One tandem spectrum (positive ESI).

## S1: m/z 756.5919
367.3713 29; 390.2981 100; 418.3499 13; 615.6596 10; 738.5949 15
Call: Tentative composition C43H83NO7P+. A better scan would help confirm this. Elutes at 23.2 min.

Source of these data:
Organism: Homo sapiens
Mass spectrometer: LTQ Orbitrap Velos
Study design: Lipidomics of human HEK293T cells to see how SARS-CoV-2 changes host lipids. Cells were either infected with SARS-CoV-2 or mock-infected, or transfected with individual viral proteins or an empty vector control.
Material: cells
Strain: HEK293T-ACE2
Treatment: mock infection
Time: 24 h
Data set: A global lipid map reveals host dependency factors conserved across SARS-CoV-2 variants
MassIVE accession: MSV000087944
